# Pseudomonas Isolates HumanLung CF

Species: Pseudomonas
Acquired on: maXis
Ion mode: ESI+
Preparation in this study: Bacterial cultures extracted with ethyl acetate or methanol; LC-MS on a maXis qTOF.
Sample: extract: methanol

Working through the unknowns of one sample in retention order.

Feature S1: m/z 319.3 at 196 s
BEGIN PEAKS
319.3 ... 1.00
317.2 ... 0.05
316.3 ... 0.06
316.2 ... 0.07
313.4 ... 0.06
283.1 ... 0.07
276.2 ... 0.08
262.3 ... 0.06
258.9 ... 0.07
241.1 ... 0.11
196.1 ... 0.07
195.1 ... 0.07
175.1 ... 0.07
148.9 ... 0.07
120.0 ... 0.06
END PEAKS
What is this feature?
Ion formula probably C18H36N2NaO+. This ion alone may not settle the call.

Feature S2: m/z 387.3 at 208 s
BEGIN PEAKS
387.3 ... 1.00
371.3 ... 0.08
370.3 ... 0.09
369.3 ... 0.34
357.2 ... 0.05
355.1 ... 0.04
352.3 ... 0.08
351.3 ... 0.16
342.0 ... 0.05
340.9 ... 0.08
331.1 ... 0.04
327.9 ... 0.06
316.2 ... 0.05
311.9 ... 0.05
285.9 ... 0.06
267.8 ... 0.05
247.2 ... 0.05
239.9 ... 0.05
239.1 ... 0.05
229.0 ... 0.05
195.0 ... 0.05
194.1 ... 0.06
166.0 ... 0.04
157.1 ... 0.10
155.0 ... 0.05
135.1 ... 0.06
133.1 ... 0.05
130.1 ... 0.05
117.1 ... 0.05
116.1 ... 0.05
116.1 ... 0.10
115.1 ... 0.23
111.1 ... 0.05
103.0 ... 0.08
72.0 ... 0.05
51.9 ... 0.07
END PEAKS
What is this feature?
Ion C21H43N2O4+, likely [M+H]+ of C21H42N2O4; structure open.

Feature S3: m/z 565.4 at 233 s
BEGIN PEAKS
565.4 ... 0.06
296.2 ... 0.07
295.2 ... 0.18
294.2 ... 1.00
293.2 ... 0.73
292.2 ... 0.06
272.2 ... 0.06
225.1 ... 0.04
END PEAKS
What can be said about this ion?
Ion formula probably C36H50N2NaO2+. This ion alone may not settle the call.

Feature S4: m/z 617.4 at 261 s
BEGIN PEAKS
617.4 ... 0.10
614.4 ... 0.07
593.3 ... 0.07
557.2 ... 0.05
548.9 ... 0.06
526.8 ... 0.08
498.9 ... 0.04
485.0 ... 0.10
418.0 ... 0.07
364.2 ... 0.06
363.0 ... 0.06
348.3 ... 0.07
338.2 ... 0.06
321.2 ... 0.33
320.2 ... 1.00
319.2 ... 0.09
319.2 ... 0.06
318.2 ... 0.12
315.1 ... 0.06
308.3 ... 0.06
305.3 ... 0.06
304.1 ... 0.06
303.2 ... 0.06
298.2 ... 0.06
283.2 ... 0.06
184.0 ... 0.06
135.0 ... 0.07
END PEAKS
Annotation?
Ion formula probably C40H54N2NaO2+. This ion alone may not settle the call.

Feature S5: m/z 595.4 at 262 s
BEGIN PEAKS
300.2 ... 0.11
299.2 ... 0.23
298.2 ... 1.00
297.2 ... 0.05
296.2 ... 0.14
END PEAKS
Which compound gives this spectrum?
Ion formula probably C40H55N2O2+. Class: Quinolines and derivatives.

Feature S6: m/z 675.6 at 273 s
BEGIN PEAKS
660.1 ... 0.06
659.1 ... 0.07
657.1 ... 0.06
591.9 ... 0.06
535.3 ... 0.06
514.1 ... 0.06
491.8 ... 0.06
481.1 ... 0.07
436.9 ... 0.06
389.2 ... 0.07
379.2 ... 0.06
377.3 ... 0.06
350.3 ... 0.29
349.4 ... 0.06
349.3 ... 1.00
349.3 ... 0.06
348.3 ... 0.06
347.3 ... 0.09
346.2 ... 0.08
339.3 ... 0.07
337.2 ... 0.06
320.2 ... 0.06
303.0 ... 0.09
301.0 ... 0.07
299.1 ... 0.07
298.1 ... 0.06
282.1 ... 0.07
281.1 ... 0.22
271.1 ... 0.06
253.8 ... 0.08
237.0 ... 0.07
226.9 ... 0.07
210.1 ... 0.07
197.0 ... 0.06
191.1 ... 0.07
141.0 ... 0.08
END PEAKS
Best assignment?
Ion formula probably C40H84N4NaO2+. This ion alone may not settle the call.

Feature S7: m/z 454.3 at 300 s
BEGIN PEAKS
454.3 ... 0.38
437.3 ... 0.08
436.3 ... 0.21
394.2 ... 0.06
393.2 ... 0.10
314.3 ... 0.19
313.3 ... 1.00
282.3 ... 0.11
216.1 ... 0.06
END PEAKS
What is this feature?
A weak lead: LPE 16:0, C21H44NO7P, [M+H]+.

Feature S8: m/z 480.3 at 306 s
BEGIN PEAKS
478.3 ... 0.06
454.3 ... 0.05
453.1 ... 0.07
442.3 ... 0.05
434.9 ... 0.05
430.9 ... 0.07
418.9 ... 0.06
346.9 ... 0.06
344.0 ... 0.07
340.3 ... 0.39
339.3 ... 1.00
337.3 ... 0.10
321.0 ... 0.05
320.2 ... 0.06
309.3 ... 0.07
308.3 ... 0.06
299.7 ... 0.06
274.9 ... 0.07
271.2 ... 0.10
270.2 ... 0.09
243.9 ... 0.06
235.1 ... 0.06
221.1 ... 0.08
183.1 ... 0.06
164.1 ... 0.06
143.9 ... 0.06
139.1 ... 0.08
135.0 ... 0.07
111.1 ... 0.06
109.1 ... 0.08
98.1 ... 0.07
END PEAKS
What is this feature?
Ion formula probably C23H47NO7P+. Class: Glycerophospholipids.

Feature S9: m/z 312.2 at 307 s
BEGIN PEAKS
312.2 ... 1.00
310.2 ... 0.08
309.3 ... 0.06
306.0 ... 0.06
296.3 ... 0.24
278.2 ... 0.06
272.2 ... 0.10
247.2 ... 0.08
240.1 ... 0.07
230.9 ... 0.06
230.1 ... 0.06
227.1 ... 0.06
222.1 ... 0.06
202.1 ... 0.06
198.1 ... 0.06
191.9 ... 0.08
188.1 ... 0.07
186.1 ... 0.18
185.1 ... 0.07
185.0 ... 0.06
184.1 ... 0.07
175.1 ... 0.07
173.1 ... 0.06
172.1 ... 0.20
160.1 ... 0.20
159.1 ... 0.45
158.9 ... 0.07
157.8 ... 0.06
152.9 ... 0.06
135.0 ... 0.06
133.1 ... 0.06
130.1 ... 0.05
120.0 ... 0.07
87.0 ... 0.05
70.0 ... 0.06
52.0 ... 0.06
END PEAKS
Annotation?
Ion C21H30NO+, likely [M+H]+ of C21H29NO; structure open.

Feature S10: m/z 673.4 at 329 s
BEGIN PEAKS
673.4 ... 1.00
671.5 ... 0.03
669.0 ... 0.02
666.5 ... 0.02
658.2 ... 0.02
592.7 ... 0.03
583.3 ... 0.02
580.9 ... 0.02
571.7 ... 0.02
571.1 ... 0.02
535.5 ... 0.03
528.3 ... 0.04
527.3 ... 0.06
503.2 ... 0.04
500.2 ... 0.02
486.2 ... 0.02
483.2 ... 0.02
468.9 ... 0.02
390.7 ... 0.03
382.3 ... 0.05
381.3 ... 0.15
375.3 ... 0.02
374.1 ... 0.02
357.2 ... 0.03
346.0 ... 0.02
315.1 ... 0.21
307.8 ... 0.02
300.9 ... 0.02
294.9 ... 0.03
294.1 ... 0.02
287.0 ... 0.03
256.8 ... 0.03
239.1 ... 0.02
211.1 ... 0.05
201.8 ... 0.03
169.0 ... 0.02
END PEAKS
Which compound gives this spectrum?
Ion formula probably C32H58NaO13+.
Chance of each structure for C32H58O13 [M+Na]+: Rha-Rha-C10-C10, CCCCCCCC(CC(=O)O)OC(=O)CC(CCCCCCC)OC1OC(C)C(O)C(O)C1OC1OC(C)C(O)C(O)C1O 0.38; CCCCCCCC(CC(=O)O)OC(=O)CC(CCCCCCC)OC1OC(C)C(O)C(OC2OC(C)C(O)C(O)C2O)C1O 0.06; CCCCCC(C)C(CC(=O)O)OC(=O)CC(OC1OC(C)C(O)C(O)C1OC1OC(C)C(O)C(O)C1O)C(C)CCCCC 0.04; something else 0.52

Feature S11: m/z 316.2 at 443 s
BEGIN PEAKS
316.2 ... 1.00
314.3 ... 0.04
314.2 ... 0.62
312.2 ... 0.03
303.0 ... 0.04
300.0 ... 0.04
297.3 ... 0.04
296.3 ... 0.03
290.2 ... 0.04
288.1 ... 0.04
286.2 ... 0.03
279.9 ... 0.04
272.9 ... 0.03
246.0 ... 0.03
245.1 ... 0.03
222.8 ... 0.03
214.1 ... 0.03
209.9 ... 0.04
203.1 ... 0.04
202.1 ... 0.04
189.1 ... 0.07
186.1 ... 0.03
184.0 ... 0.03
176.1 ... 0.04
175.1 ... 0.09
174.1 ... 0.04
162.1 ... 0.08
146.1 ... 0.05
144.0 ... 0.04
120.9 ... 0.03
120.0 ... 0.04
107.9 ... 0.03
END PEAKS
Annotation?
Ion formula probably C20H30NO2+.

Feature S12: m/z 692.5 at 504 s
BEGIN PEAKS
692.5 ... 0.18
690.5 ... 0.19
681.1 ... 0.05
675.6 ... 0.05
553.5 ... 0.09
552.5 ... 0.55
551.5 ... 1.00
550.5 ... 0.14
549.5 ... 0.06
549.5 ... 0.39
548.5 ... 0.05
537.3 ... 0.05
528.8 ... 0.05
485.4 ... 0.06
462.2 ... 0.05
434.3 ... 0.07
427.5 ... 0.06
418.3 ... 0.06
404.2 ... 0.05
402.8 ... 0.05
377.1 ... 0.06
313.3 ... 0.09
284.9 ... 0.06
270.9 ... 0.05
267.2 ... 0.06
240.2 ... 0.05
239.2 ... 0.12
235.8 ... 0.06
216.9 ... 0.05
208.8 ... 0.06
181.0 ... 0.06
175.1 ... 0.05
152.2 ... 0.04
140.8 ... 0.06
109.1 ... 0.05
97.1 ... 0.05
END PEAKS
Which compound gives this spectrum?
Ion formula C37H75NO8P+; adduct and structure open.

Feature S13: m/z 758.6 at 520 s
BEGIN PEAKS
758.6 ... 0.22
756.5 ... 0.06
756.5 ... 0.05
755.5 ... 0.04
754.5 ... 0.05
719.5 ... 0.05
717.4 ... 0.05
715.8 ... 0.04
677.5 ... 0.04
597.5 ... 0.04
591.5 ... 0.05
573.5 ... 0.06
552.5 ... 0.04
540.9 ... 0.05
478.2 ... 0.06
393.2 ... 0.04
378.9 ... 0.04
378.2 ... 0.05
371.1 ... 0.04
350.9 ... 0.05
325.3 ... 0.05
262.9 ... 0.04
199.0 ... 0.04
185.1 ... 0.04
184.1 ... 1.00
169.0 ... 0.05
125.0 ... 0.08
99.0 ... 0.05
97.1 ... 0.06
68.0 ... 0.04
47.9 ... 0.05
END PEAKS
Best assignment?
Ion C42H81NO8P+, likely [M+H]+ of C42H80NO8P; structure open. Class: Glycerophospholipids.

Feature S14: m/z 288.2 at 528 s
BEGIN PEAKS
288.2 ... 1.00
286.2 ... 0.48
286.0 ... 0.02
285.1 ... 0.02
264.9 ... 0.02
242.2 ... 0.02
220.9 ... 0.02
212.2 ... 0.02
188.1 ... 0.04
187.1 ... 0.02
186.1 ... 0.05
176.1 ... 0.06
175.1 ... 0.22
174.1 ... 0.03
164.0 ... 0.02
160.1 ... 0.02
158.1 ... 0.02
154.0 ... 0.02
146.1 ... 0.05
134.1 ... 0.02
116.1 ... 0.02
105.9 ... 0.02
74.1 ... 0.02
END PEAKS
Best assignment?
Ion formula C18H26NO2+; adduct and structure open.

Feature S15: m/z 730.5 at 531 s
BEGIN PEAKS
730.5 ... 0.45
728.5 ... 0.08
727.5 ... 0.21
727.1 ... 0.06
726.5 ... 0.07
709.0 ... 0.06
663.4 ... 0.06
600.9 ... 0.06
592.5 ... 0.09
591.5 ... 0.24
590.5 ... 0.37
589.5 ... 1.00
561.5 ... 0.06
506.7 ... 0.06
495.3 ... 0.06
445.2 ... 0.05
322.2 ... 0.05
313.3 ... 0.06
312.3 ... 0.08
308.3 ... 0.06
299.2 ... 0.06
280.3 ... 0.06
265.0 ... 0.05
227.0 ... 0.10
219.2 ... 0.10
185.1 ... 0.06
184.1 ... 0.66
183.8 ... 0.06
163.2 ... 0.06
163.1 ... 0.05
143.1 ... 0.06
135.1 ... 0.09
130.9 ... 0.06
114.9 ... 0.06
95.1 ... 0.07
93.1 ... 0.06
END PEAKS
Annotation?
Ion formula probably C40H77NO8P+.
